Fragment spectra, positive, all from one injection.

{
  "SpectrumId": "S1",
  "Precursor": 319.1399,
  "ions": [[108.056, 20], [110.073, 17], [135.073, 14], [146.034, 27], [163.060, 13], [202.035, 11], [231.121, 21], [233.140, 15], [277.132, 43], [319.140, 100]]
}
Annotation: Mass differences fit C3H2O3 to 233.140. Retention 6.0 min.

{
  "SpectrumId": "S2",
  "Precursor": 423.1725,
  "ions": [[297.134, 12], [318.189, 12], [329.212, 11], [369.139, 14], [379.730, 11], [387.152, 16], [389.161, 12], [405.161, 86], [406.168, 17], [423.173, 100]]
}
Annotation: Mass differences fit H2O to 405.161, 2 H2O to 387.152, 3 H2O to 369.139. Retention 9.4 min.

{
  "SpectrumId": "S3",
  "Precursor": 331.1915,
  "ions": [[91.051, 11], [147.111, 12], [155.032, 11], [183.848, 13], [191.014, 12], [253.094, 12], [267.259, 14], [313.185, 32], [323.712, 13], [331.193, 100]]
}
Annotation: Ion formula probably C20H27O4+. Retention 9.5 min.

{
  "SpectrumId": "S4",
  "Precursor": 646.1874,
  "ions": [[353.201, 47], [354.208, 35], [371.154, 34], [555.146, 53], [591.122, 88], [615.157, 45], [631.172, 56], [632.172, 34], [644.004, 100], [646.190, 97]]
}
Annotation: No confident match or formula. Retention 9.4 min.

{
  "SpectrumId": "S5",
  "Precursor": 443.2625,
  "ions": [[183.086, 15], [211.148, 21, "C16H19+"], [232.003, 17], [232.054, 18], [233.125, 100], [251.136, 28], [252.138, 25, "C15H19NNaO+"], [268.099, 20], [395.154, 19], [441.186, 23]]
}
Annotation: Ion formula C22H36N4NaO4+; adduct and structure open. This scan alone may not settle the call. Retention 4.2 min.

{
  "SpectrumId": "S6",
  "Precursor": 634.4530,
  "ions": [[133.085, 15, "C6H13O3+"], [135.080, 8, "C9H11O+"], [147.078, 8], [149.095, 10, "C10H13O+"], [177.110, 10, "C8H17O4+"], [247.203, 21, "C17H27O+"], [616.172, 17], [617.427, 27, "C33H61O10+"], [618.427, 9, "C32H60NO10+"], [634.454, 100, "C33H64NO10+ (precursor)"]]
}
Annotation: Ion formula probably C33H64NO10+. Retention 10.3 min.

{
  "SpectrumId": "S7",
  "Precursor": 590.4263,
  "ions": [[121.066, 15, "C8H9O+"], [133.087, 16], [178.117, 11], [247.205, 16, "C17H27O+"], [274.217, 10, "C18H28NO+"], [291.233, 21, "C19H31O2+"], [447.259, 14, "C22H39O9+"], [573.397, 64, "C31H57O9+"], [574.402, 34], [590.426, 100, "C31H60NO9+ (precursor)"]]
}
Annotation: [M+NH4]+ of C31H56O9; best candidate, uncertain: CCCCCCCCCc1ccc(OCCOCCOCCOCCOCCOCCOCCOCCO)cc1. Retention 10.3 min.
Chance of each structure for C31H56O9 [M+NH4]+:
CCCCCCCCCc1ccc(OCCOCCOCCOCCOCCOCCOCCOCCO)cc1: 69%
not listed: 31%

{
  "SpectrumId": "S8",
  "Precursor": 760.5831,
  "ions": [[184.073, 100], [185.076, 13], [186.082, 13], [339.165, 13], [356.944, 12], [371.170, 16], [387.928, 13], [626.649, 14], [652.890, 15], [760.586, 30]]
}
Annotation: A weak lead: PC 34:1, C42H82NO8P, [M+H]+. Retention 10.0 min.

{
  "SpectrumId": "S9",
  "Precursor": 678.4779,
  "ions": [[184.070, 7], [247.204, 10, "C17H27O+"], [279.160, 10, "C16H23O4+"], [291.226, 12], [383.316, 8, "C23H43O4+"], [617.177, 11], [661.449, 34, "C35H65O11+"], [662.459, 12], [664.717, 7], [678.477, 100, "C35H68NO11+ (precursor)"]]
}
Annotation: Ion formula probably C35H68NO11+. This scan alone may not settle the call. Retention 10.3 min.
Chance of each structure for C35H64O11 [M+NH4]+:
CCCCCCCCCc1ccc(OCCOCCOCCOCCOCCOCCOCCOCCOCCOCCO)cc1: 32%
CCCCCCCCCc1ccccc1OCCOCCOCCOCCOCCOCCOCCOCCOCCOCCO: 3%
not listed: 65%

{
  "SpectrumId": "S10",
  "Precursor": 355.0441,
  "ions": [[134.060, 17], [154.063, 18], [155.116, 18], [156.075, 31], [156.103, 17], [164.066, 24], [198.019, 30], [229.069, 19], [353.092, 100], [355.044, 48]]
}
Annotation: Unknown. Retention 5.6 min.

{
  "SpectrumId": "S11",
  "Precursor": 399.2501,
  "ions": [[199.072, 66, "C6H16O5P+"], [200.077, 14], [225.085, 17], [271.152, 29], [272.160, 13], [283.262, 36], [299.160, 100, "C12H28O6P+"], [354.709, 11], [383.277, 14], [399.251, 62]]
}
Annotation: Ion formula probably C18H40O7P+. Likely class: Organic phosphoric acids and derivatives. Retention 9.8 min.
Chance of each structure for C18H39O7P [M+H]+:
Tri(butoxyethyl)phosphate, CCCCOC(C)OP(=O)(OC(C)OCCCC)OC(C)OCCCC: 52%
tris[1-(2-methylpropoxy)ethyl] phosphate, CC(C)COC(C)OP(=O)(OC(C)OCC(C)C)OC(C)OCC(C)C: 3%
not listed: 45%

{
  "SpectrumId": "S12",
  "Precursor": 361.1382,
  "ions": [[213.102, 30, "C13H13N2O+"], [228.090, 20], [241.096, 33, "C14H13N2O2+"], [255.110, 43], [273.123, 55, "C15H17N2O3+"], [274.124, 28], [283.104, 67], [301.118, 29, "C16H17N2O4+"], [333.142, 64, "C17H21N2O5+"], [361.139, 100, "C18H21N2O6+ (precursor)"]]
}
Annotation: Ion formula probably C18H21N2O6+. This scan alone may not settle the call. Retention 4.5 min.

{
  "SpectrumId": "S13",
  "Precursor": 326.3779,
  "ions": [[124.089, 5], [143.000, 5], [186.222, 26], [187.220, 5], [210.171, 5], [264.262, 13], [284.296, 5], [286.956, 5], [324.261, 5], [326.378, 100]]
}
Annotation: Tentatively Didecyl-dimethylammonium, CCCCCCCCCC[N+](C)(C)CCCCCCCCCC or a related isomer (C22H48N, [M]+). Retention 10.5 min.

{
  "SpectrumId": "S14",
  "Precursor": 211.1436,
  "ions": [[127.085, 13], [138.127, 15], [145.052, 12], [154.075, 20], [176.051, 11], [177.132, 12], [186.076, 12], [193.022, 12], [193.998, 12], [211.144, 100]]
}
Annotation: Ion formula probably C11H19N2O2+. This scan alone may not settle the call. Retention 5.8 min.

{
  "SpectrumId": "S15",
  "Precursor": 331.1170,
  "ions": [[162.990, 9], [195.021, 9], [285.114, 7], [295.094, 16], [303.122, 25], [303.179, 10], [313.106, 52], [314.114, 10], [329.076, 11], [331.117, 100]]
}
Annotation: Mass differences fit H2O to 313.106, CO to 303.122, 2 H2O to 295.094. Retention 4.1 min.

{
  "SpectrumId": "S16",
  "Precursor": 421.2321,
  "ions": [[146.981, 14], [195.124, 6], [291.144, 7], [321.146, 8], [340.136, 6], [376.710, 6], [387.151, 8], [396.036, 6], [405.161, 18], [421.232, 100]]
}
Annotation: Ion formula probably C18H39NaO7P+. Retention 9.8 min.

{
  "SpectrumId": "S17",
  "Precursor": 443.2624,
  "ions": [[177.971, 5], [202.089, 8], [211.143, 7], [233.124, 100], [234.128, 14], [235.175, 5, "C9H23N4O3+"], [250.936, 5], [251.136, 41], [252.133, 5], [281.100, 5]]
}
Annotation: Ion formula C22H36N4NaO4+; adduct and structure open. This scan alone may not settle the call. Retention 4.2 min.

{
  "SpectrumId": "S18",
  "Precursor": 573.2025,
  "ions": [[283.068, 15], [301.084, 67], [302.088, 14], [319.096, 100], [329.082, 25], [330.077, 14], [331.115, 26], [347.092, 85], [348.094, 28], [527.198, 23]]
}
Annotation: Mass differences fit CH2O2 to 527.198. Ranked ion formulas (unconfirmed): C35H29N2O6+ (100% of fragment height); C30H29N4O8+ (100% of fragment height). Retention 4.5 min.

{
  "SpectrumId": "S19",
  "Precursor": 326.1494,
  "ions": [[140.049, 13, "C10H6N+"], [167.061, 61, "C11H7N2+"], [168.061, 14], [181.075, 12, "C12H9N2+"], [185.071, 100, "C11H9N2O+"], [186.077, 26], [213.064, 22, "C12H9N2O2+"], [266.230, 13], [280.144, 28, "C17H18N3O+"], [326.149, 96, "C18H20N3O3+ (precursor)"]]
}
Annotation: Ion formula probably C18H20N3O3+. Retention 8.5 min.

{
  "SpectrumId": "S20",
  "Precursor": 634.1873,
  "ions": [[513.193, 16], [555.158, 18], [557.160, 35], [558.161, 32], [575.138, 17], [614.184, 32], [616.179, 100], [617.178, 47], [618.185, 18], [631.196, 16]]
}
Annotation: Ranked ion formulas (unconfirmed): C26H31F3N3O12+ (88% of fragment height). Retention 9.3 min.

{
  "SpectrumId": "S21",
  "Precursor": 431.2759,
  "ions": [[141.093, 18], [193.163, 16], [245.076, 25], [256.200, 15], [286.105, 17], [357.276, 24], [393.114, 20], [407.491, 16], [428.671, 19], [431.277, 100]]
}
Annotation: Ion formula probably C24H40NaO5+. Another ion of the same compound would help confirm this. Some main peaks are unassigned, so the spectrum may be mixed. Retention 7.5 min.

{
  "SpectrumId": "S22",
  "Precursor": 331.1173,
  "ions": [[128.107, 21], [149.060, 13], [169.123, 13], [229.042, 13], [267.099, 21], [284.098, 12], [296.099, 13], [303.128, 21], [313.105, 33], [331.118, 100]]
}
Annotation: Mass differences fit H2O to 313.105, CH2O2 + H2O to 267.099. Retention 4.0 min.

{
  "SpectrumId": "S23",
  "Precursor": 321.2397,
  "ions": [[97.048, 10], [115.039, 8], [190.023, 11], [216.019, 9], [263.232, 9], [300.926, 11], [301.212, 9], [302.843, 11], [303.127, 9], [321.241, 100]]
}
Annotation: Ion formula probably C20H33O3+. This scan alone may not settle the call. Retention 9.9 min.

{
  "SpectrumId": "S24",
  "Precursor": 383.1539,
  "ions": [[122.073, 9, "C3H12N3S+"], [181.086, 32], [196.114, 28], [197.120, 21], [200.106, 12, "C13H14NO+"], [204.044, 12], [212.107, 19, "C14H14NO+"], [260.073, 18, "C14H14NO2S+"], [381.261, 10], [383.153, 100, "C20H23N4O2S+ (precursor)"]]
}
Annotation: Ion formula probably C20H23N4O2S+. This scan alone may not settle the call. Retention 8.3 min.

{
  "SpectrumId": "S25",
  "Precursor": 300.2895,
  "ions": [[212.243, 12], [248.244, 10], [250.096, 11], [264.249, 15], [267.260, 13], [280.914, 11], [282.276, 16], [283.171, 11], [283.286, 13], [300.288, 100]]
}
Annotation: Ion formula probably C18H38NO2+. Retention 9.2 min.

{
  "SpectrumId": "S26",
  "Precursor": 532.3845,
  "ions": [[121.064, 13, "C8H9O+"], [133.085, 9], [177.110, 7], [209.110, 8], [233.190, 27, "C16H25O+ (piece *CCOc1ccc(C(C)(C)CC(C)(C)C)cc1)"], [277.215, 11, "C18H29O2+ (piece *CCOCCOc1ccc(C(C)(C)CC(C)(C)C)cc1)"], [403.232, 26, "C20H35O8+ (piece *c1ccc(OCCOCCOCCOCCOCCOCCOCCO)cc1)"], [515.357, 70, "C28H51O8+"], [516.364, 20], [532.383, 100, "C28H54NO8+ (precursor)"]]
}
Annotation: Likely CC(C)(C)CC(C)(C)c1ccc(OCCOCCOCCOCCOCCOCCOCCO)cc1 (C28H50O8, [M+NH4]+). Likely class: Benzene and substituted derivatives. Retention 9.7 min.
Chance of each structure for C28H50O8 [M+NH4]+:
CC(C)(C)CC(C)(C)c1ccc(OCCOCCOCCOCCOCCOCCOCCO)cc1: 73%
CCCCCC(C)(C)c1ccc(OCCOCCOCCOCCOCCOCCOCCO)cc1: 4%
not listed: 23%

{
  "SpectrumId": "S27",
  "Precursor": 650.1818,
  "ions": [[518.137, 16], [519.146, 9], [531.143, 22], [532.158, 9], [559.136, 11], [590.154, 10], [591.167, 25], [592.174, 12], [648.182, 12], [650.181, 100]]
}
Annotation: Mass differences fit C2H4O2 to 590.154, C5H8O4 to 518.137. Retention 6.0 min.

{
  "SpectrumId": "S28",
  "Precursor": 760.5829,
  "ions": [[127.040, 12, "C6H7O3+"], [137.044, 12, "C4H9O5+"], [177.163, 12, "C13H21+"], [184.073, 100, "C5H15NO4P+"], [185.073, 11], [201.098, 15], [393.322, 14], [474.349, 12], [616.231, 13], [760.574, 24, "C42H83NO8P+ (precursor)"]]
}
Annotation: A weak lead: PC 34:1, C42H82NO8P, [M+H]+. Retention 10.0 min.

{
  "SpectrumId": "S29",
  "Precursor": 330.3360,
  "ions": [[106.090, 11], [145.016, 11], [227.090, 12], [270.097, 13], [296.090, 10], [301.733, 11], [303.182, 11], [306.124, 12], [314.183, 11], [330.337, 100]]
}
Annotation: Ion formula probably C20H44NO2+. This scan alone may not settle the call. Retention 9.3 min.

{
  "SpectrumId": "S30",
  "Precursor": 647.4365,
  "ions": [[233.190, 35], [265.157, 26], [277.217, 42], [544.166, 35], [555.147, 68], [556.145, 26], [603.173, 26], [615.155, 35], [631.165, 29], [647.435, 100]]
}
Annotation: Ion formula probably C34H63O11+. Another ion of the same compound would help confirm this. Some main peaks are unassigned, so the spectrum may be mixed. Retention 9.7 min.

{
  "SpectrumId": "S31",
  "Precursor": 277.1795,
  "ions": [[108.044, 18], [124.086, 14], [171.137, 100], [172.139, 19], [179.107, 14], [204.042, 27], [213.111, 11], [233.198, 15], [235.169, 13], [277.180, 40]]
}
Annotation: Mass differences fit C2H2O to 235.169. Ranked ion formulas (unconfirmed): C17H25O3+ (32% of fragment height). Retention 7.6 min.

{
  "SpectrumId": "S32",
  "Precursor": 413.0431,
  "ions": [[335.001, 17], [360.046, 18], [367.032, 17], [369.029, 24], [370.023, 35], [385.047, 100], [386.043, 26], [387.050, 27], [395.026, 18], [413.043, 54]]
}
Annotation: Ion formula probably C21H14ClO7+. Retention 5.4 min.

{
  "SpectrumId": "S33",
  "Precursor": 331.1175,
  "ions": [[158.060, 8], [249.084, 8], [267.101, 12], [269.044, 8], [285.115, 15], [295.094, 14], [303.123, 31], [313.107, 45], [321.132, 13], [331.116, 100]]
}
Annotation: Mass differences fit H2O to 313.107, CO to 303.123, 2 H2O to 295.094, CH2O2 + H2O to 267.101. Retention 4.1 min.

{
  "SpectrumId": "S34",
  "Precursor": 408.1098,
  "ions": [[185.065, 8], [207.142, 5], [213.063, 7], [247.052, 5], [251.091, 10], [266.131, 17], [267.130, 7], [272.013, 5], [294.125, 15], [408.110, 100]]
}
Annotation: Ranked ion formulas (unconfirmed): C14H22N3O9S+ (84% of fragment height). Retention 7.7 min.

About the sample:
Source given for the study: mixed oral bacterial isolates
MS platform: maXis
Preparation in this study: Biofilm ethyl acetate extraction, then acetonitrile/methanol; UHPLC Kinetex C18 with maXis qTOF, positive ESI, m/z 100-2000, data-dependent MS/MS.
Material: biofilm extract
Study: LCMS data from oral isolates during in vitro metabolism of sugar and lactate
